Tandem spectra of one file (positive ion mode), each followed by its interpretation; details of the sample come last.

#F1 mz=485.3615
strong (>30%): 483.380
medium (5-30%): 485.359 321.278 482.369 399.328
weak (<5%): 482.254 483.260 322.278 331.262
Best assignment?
Tentative composition C29H50NaO4+. This ion alone may not settle the call. Some main peaks are unassigned, so the spectrum may be mixed. It comes off at 8.0 min.

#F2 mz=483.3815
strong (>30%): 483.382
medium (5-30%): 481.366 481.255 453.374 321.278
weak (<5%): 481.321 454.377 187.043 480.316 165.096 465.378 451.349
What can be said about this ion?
Tentative composition C30H52NaO3+. A better scan would help confirm this. It comes off at 8.1 min.

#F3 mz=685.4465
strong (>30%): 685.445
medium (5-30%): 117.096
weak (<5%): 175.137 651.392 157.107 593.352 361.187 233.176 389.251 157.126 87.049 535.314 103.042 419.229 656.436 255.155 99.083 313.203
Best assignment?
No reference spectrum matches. No confident formula. It comes off at 8.1 min.

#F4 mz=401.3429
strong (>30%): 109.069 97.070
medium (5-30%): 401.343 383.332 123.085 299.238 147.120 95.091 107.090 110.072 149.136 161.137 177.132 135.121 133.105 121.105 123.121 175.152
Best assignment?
Ion C27H45O2+, likely [M+H]+ of C27H44O2; structure open. Some main peaks are unassigned, so the spectrum may be mixed. It comes off at 8.1 min.

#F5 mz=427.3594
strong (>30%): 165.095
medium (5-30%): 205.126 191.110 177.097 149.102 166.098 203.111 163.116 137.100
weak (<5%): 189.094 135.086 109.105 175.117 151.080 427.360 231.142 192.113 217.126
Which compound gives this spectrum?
Tentative composition C29H47O2+. A better scan would help confirm this. Some main peaks are unassigned, so the spectrum may be mixed. It comes off at 8.2 min.

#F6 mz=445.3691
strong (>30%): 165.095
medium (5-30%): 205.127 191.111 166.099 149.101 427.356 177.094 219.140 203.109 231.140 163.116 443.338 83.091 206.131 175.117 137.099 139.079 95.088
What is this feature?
Tentative composition C29H49O3+. A better scan would help confirm this. Some main peaks are unassigned, so the spectrum may be mixed. It comes off at 8.2 min.

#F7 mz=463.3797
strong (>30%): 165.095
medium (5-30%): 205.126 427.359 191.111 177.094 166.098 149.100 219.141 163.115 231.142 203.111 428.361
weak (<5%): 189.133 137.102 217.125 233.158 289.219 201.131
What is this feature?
Tentative composition C29H51O4+. This ion alone may not settle the call. Some main peaks are unassigned, so the spectrum may be mixed. It comes off at 8.2 min.

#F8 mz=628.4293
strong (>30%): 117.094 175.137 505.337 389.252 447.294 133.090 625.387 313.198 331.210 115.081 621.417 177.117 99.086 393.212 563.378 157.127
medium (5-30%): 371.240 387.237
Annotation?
Reads as siloxane background ion. A better scan would help confirm this. Confidence 0.93. It comes off at 8.9 min.

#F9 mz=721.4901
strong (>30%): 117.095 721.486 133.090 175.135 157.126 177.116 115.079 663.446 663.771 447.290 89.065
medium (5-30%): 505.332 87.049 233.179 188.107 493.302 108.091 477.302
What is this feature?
Tentative composition C39H70NaO10+. This spectrum alone may not be enough to confirm it. Some main peaks are unassigned, so the spectrum may be mixed. It comes off at 9.0 min.

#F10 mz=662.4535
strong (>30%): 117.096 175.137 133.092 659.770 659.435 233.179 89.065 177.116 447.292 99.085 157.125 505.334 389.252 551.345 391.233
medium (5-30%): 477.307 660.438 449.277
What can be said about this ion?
Tentative composition C34H64NO11+. This spectrum alone may not be enough to confirm it. Confidence 0.60. It comes off at 9.1 min.
Fragment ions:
  551.345 = C27H51O11+ (loss of C7H13N)
  477.307 = C24H45O9+ (loss of C10H19NO2)
  449.277 = C22H41O9+
  391.233 = C19H35O8+
  157.125 = C9H17O2+

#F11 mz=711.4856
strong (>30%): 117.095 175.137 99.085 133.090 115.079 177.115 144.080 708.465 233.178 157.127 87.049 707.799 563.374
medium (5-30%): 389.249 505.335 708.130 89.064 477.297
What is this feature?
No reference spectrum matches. No confident formula. It comes off at 9.2 min.

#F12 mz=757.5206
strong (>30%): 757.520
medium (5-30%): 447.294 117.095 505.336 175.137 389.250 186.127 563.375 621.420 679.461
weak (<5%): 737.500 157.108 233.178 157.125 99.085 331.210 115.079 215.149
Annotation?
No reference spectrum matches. No confident formula. It comes off at 9.3 min.

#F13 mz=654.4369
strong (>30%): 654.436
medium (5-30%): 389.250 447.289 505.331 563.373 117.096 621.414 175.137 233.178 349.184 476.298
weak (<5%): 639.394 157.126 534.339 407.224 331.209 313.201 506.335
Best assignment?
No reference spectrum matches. No confident formula. Neutral losses: C3H9NO2 to 563.373. It comes off at 9.4 min.

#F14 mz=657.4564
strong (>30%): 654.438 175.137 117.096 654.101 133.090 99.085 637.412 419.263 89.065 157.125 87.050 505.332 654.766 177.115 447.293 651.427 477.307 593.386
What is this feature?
Tentative composition C34H66NaO10+. This spectrum alone may not be enough to confirm it. Some main peaks are unassigned, so the spectrum may be mixed. It comes off at 9.5 min.

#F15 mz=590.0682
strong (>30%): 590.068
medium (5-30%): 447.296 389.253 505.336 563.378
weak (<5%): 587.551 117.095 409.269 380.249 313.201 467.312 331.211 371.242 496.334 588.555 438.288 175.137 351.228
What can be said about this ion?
Reads as inorganic or metal-containing ion. A better scan would help confirm this. Confidence 0.78. It comes off at 10.1 min.

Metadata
Organism: Mus musculus
Instrument: impact
Time: day 3 post-infection
Material: feces
Treatment: Trypanosoma cruzi infection (CL+Luc)
Infection phase: post
Latitude and longitude as deposited: 32.84 N, 117.26 W
Extract: 50% methanol
Method: LC-MS C18 positive ESI, maXis Impact
Health: Chagas disease (infected)
Tags: Chagas, fecal, Trypanosoma cruzi
Repository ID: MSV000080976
